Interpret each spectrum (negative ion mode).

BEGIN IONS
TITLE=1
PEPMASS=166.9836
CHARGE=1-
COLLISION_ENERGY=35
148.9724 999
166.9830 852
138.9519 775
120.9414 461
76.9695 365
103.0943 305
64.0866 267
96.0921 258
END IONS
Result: Reads as inorganic or metal-containing ion. Retention time: 748 s.

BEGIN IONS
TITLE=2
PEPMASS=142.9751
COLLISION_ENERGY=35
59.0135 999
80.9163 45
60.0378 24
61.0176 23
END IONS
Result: Ion formula probably C2H4ClO5-. This ion alone may not settle the call. The spectrum may be mixed. Retention time: 750 s.

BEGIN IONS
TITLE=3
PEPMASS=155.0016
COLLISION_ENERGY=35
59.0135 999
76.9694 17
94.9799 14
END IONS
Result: Ion formula probably C3H7O5S-. This spectrum alone may not be enough to confirm it. Retention time: 750 s.
Peaks: 59.0135 = C2H3O2- (CH4O3S lost)
Possible structures for C3H8O5S [M-H]- (probability): 0.45 LLQ, O=S(=O)(O)CC(O)CO | 0.03 2,2-dihydroxypropane-1-sulfonic acid, CC(O)(O)CS(=O)(=O)O | 0.52 something else

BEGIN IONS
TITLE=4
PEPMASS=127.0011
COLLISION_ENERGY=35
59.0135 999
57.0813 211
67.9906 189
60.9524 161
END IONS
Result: Ion C3H4NaO4-, likely [M+Na-2H]- of C3H6O4; structure open. This ion alone may not settle the call. Retention time: 751 s.
Peaks: 67.9906 = C3O2-• | 59.0135 = C2H3O2- (CHNaO2 lost)

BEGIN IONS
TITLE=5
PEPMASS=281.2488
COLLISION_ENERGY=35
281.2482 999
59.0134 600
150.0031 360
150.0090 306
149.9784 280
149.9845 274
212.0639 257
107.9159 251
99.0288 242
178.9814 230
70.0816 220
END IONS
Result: Ion formula probably C18H33O2-. Much of the strong signal is not assigned to this ion. Retention time: 751 s.

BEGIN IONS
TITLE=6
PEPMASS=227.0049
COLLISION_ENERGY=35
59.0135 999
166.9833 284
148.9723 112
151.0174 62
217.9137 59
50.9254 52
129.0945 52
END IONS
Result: Candidate ion formulas, none certain: C6H11O5S2-, score 0.20. The spectrum may be mixed. Retention time: 751 s.

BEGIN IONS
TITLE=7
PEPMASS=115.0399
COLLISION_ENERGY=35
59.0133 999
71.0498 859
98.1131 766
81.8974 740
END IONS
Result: Ion C5H7O3-, likely [M-H]- of C5H8O3; structure open. The spectrum may be mixed. Retention time: 752 s.
Peaks: 71.0498 = C4H7O- (CO2 lost) | 59.0133 = C2H3O2- (C3H4O lost)
Possible structures for C5H8O3 [M-H]- (probability): 0.25 5-oxopentanoate, O=CCCCC(=O)O | 0.09 2-(1-hydroxycyclopropyl)acetic acid, O=C(O)CC1(O)CC1 | 0.06 Ethyl pyruvate, CCOC(=O)C(C)=O | 0.60 something else

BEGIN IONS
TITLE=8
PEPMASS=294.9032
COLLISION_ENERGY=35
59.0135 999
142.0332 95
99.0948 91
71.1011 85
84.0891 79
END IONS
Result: Probably not a sample metabolite as such: salt cluster ion, C4H6O8ClK2-. This scan alone may not settle the call. Retention time: 752 s.

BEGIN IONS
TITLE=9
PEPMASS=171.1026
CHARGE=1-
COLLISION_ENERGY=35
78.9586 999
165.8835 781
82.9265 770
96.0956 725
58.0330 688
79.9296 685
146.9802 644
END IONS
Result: The ion is C9H15O3-. Much of the strong signal is not assigned to this ion. Retention time: 752 s.

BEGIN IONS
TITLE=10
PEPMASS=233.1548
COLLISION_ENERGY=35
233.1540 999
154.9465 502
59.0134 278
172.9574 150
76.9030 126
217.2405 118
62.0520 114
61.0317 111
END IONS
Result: Ion formula probably C15H21O2-. This scan alone may not settle the call. Retention time: 752 s.

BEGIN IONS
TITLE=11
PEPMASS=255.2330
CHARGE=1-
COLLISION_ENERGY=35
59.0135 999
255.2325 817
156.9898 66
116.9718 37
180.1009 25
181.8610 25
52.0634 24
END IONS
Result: Ion C16H31O2-, likely [M-H]- of C16H32O2; structure open. Retention time: 753 s.
Peaks: 255.2325 = C16H31O2- precursor | 59.0135 = C2H3O2-
Possible structures for C16H32O2 [M-H]- (probability): 0.35 Palmitic acid, CCCCCCCCCCCCCCCC(=O)O | 0.11 Tetradecyl acetate, CCCCCCCCCCCCCCOC(C)=O | 0.54 something else

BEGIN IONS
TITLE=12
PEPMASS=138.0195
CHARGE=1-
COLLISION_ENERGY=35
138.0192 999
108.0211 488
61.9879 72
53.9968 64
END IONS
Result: The ion is C6H4NO3-. Retention time: 753 s.

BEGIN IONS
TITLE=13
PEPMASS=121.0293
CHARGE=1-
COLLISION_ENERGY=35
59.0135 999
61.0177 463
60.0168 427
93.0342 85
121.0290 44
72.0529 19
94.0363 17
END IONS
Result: Ion C7H5O2-, likely [M-H]- of C7H6O2; structure open. Retention time: 754 s.

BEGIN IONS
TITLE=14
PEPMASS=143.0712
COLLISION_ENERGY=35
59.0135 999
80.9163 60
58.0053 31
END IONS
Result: Ion C7H11O3-, likely [M-H]- of C7H12O3; structure open. The spectrum may be mixed. Retention time: 754 s.
Peaks: 59.0135 = C2H3O2- (C5H8O lost)

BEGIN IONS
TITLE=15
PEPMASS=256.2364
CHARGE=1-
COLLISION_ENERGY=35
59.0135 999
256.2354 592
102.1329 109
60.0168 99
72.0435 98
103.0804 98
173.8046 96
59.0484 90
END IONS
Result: Ion C16H31O2-, likely [M-H]- of C16H32O2; structure open. The selected precursor is its M+1 isotope peak. Retention time: 754 s.

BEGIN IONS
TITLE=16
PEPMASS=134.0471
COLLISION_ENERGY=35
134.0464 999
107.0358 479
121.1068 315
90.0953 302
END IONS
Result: The ion is C5H4N5-. Retention time: 754 s.

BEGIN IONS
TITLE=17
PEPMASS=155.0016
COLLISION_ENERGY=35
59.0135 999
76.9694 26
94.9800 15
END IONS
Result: Ion formula probably C3H7O5S-. This spectrum alone may not be enough to confirm it. Retention time: 755 s.
Peaks: 59.0135 = C2H3O2- (CH4O3S lost)
Possible structures for C3H8O5S [M-H]- (probability): 0.45 LLQ, O=S(=O)(O)CC(O)CO | 0.03 2,2-dihydroxypropane-1-sulfonic acid, CC(O)(O)CS(=O)(=O)O | 0.52 something else

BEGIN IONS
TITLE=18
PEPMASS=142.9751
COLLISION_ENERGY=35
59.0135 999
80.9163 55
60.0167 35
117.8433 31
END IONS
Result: Ion formula probably C2H4ClO5-. This ion alone may not settle the call. The spectrum may be mixed. Retention time: 755 s.

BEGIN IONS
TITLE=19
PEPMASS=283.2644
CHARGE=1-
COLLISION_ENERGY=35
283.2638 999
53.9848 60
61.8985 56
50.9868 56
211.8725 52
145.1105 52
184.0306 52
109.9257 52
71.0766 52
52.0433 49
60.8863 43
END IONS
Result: Ion formula probably C18H35O2-. Retention time: 755 s.

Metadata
Species: Vibrio cholerae
Mass spectrometer: Thermo Fusion Orbitrap
Strain: N16961 background
Material: bacterial cells
Method: hilic neg
This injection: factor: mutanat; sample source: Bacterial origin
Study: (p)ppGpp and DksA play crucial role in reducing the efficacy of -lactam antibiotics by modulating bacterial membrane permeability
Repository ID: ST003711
